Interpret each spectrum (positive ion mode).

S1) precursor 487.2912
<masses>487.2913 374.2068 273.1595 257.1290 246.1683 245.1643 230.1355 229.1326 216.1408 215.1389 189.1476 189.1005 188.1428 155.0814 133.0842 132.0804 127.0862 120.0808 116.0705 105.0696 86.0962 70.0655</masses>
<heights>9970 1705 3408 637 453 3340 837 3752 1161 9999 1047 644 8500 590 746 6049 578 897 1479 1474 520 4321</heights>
Likely formula C26H38N4O5 ([M+H]+, ion C26H39N4O5+). A better scan would help confirm this. tR 360 s.
Peak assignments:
m/z 70.0655 C4H8N+
m/z 86.0962 C5H12N+
m/z 105.0696 C8H9+
m/z 116.0705 C5H10NO2+
m/z 120.0808 C8H10N+
m/z 127.0862 C6H11N2O+
m/z 132.0804 C9H10N+
m/z 155.0814 C7H11N2O2+
m/z 188.1428 C13H18N+
m/z 215.1389 C10H19N2O3+
m/z 229.1326 C14H17N2O+
m/z 245.1643 C15H21N2O+
m/z 257.1290 C15H17N2O2+
m/z 273.1595 C16H21N2O2+
m/z 374.2068 C20H28N3O4+
m/z 487.2913 C26H39N4O5+ precursor

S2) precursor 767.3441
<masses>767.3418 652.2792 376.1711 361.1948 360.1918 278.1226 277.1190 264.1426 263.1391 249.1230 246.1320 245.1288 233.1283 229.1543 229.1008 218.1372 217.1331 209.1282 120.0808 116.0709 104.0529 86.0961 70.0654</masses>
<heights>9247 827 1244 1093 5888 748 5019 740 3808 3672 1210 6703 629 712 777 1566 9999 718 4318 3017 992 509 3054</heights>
By mass alone: 120.0808 C8H10N+, 116.0709 C5H10NO2+, 86.0961 C5H12N+, 70.0654 C4H8N+. Often a marker: 120.0808 (phenylalanine immonium), 70.0654 (proline immonium); isomers are possible. tR 371 s.

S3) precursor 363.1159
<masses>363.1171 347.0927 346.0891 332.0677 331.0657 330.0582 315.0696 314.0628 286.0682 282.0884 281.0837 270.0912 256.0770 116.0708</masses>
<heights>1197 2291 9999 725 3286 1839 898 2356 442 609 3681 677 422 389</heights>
Best ion formula, uncertain: C21H19N2O2S+. tR 374 s.
Peak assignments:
m/z 270.0912 C19H12NO+ (loss of C2H7NOS)
m/z 281.0837 C20H11NO+•
m/z 286.0682 C19H12NS+ (loss of C2H7NO2)
m/z 314.0628 C20H12NOS+ (loss of CH7NO)
m/z 331.0657 C20H13NO2S+•
m/z 346.0891 C21H16NO2S+ (loss of NH3)
m/z 363.1171 C21H19N2O2S+ precursor

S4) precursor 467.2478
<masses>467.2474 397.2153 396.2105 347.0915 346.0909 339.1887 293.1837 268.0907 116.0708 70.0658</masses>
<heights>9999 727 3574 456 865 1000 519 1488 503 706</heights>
Likely formula C20H36N4O7 ([M+Na]+, ion C20H36N4NaO7+). tR 392 s.
Peak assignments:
m/z 70.0658 C4H8N+
m/z 116.0708 C5H10NO2+
m/z 268.0907 C9H15N3NaO5+
m/z 293.1837 C14H26N2NaO3+
m/z 396.2105 C17H31N3NaO6+ (loss of C3H5NO)
m/z 467.2474 C20H36N4NaO7+ precursor

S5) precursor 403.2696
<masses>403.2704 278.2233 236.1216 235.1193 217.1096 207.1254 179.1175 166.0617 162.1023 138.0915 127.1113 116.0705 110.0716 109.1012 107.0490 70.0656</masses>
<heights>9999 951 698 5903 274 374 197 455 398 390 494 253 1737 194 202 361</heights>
Formula candidates: C22H35N4O3+, score 0.59. The first would be C22H34N4O3 as [M+H]+. Assuming C22H35N4O3+: assigned ions: 278.2233 C16H28N3O+, 235.1193 C11H15N4O2+, 166.0617 C7H8N3O2+, 162.1023 C9H12N3+, 138.0915 C8H12NO+, 127.1113 C8H15O+, 116.0705 C5H10NO2+, 110.0716 C5H8N3+, 70.0656 C4H8N+. tR 392 s.

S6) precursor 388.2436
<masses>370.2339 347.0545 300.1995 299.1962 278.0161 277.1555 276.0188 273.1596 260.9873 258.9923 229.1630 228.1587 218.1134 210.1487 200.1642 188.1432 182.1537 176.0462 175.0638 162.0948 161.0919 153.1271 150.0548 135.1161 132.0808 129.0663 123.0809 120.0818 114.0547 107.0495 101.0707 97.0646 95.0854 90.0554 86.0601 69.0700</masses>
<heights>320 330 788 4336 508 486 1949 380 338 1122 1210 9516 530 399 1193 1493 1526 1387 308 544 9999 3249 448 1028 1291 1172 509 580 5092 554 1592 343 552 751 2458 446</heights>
Likely formula C18H33N3O6 ([M+H]+, ion C18H34N3O6+). tR 393 s.
Possible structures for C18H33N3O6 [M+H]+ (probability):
0.19 CCCCCCCC(O)CC(=O)NCC(=O)NC(C)C(=O)NC(C)C(=O)O (in silico)
0.81 not listed
Peak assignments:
m/z 69.0700 C5H9+
m/z 86.0601 C4H8NO+
m/z 90.0554 C3H8NO2+
m/z 95.0854 C7H11+
m/z 101.0707 C4H9N2O+
m/z 107.0495 C7H7O+
m/z 114.0547 C5H8NO2+
m/z 123.0809 C8H11O+
m/z 129.0663 C5H9N2O2+
m/z 132.0808 C9H10N+
m/z 135.1161 C10H15+
m/z 150.0548 C8H8NO2+
m/z 153.1271 C10H17O+
m/z 161.0919 C6H13N2O3+
m/z 176.0462 C8H6N3O2+
m/z 182.1537 C11H20NO+
m/z 188.1432 C13H18N+
m/z 200.1642 C11H22NO2+
m/z 218.1134 C8H16N3O4+
m/z 228.1587 C12H22NO3+
m/z 277.1555 C15H21N2O3+
m/z 299.1962 C15H27N2O4+ (loss of C3H7NO2)

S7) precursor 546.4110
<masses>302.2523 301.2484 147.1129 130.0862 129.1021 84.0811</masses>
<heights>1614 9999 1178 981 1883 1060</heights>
By mass alone: 147.1129 C6H15N2O2+, 130.0862 C6H12NO2+, 129.1021 C6H13N2O+, 84.0811 C5H10N+. Formula candidates: C28H56N3O7+, score 0.20. tR 398 s.

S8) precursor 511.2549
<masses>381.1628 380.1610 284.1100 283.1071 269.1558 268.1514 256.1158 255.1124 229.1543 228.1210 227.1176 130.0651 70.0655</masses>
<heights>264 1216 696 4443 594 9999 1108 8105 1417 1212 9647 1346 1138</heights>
Likely formula C27H34N4O6 ([M+H]+, ion C27H35N4O6+). tR 400 s.
Peak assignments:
m/z 70.0655 C4H8N+
m/z 130.0651 C9H8N+
m/z 227.1176 C14H15N2O+
m/z 229.1543 C11H21N2O3+
m/z 255.1124 C15H15N2O2+
m/z 283.1071 C16H15N2O3+
m/z 380.1610 C21H22N3O4+

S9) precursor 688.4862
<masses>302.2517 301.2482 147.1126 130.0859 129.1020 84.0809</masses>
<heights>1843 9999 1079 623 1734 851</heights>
By mass alone: 147.1126 C6H15N2O2+, 129.1020 C6H13N2O+, 84.0809 C5H10N+. tR 402 s.

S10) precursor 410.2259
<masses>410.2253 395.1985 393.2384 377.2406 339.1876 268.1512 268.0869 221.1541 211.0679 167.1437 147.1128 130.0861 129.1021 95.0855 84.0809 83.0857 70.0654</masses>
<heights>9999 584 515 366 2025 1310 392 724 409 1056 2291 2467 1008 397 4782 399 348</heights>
Best ion formula, uncertain: C18H33N3NaO6+. tR 402 s.
Peak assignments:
m/z 70.0654 C4H8N+
m/z 83.0857 C6H11+
m/z 84.0809 C5H10N+
m/z 95.0855 C7H11+
m/z 129.1021 C6H13N2O+
m/z 130.0861 C6H12NO2+
m/z 147.1128 C6H15N2O2+
m/z 167.1437 C11H19O+
m/z 211.0679 C7H12N2NaO4+
m/z 221.1541 C14H21O2+
m/z 339.1876 C15H28N2NaO5+ (loss of C3H5NO)
m/z 410.2253 C18H33N3NaO6+ precursor

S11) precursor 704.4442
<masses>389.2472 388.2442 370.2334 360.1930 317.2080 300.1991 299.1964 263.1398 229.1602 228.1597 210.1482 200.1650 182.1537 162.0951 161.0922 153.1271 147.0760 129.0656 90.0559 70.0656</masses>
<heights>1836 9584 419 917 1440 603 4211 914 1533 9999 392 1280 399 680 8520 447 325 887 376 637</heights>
By mass alone: 161.0922 C6H13N2O3+, 129.0656 C5H9N2O2+, 70.0656 C4H8N+. tR 404 s.

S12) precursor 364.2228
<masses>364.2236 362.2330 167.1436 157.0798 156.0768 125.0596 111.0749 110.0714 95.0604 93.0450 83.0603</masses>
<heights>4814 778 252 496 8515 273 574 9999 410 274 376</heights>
Formula candidates: C19H30N3O4+, score 0.77. The first would be C19H29N3O4 as [M+H]+. Assuming C19H30N3O4+: fragments: 156.0768 C6H10N3O2+, 110.0714 C5H8N3+, 95.0604 C5H7N2+. tR 436 s.

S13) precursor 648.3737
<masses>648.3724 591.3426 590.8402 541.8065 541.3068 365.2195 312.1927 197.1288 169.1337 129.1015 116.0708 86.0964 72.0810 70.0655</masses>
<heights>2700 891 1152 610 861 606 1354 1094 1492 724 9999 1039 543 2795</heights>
By mass alone: 169.1337 C9H17N2O+, 116.0708 C5H10NO2+, 86.0964 C5H12N+, 72.0810 C4H10N+, 70.0655 C4H8N+. Often a marker: 70.0655 (proline immonium); isomers are possible. tR 444 s.

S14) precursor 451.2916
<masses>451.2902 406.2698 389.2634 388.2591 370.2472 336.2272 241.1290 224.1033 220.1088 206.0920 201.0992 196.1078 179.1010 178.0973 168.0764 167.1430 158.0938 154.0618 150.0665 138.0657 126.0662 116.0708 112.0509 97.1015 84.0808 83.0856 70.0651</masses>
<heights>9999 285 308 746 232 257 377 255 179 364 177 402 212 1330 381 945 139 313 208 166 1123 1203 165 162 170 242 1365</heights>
Best ion formula, uncertain: C23H39N4O5+. tR 445 s.
Peak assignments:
m/z 70.0651 C4H8N+
m/z 83.0856 C6H11+
m/z 84.0808 C5H10N+
m/z 97.1015 C7H13+
m/z 112.0509 C4H6N3O+
m/z 116.0708 C5H10NO2+
m/z 126.0662 C5H8N3O+
m/z 138.0657 C6H8N3O+
m/z 150.0665 C7H8N3O+
m/z 154.0618 C6H8N3O2+
m/z 167.1430 C11H19O+
m/z 168.0764 C7H10N3O2+
m/z 178.0973 C9H12N3O+
m/z 196.1078 C9H14N3O2+
m/z 206.0920 C10H12N3O2+
m/z 220.1088 C11H14N3O2+
m/z 224.1033 C10H14N3O3+
m/z 241.1290 C10H17N4O3+
m/z 336.2272 C18H30N3O3+
m/z 370.2472 C22H32N3O2+ (loss of CH7NO3)
m/z 388.2591 C22H34N3O3+ (loss of CH5NO2)
m/z 406.2698 C22H36N3O4+ (loss of CH3NO)
m/z 451.2902 C23H39N4O5+ precursor

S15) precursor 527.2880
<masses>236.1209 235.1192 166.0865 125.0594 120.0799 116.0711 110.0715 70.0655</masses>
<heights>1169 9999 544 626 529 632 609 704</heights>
By mass alone: 166.0865 C9H12NO2+, 120.0799 C8H10N+, 116.0711 C5H10NO2+, 70.0655 C4H8N+. tR 453 s.

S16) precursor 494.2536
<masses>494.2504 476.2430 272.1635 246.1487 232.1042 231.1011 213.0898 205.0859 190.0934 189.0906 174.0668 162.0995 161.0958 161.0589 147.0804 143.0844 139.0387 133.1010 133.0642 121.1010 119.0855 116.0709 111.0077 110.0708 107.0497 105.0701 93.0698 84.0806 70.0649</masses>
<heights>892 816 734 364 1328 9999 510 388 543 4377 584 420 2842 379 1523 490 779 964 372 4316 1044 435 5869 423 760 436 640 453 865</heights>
By mass alone: 139.0387 C7H7O3+, 133.1010 C10H13+, 121.1010 C9H13+, 119.0855 C9H11+, 111.0077 C5H3O3+, 107.0497 C7H7O+, 93.0698 C7H9+, 70.0649 C4H8N+. tR 459 s.

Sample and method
Organism or sample type: Burkholderia
Acquired on: impact
Strain: Burkholderia multivorans CF-1
Medium: LB
Extract: solid-phase extraction
Time: 24 h
Data set: Burkholderia trimethoprim LB
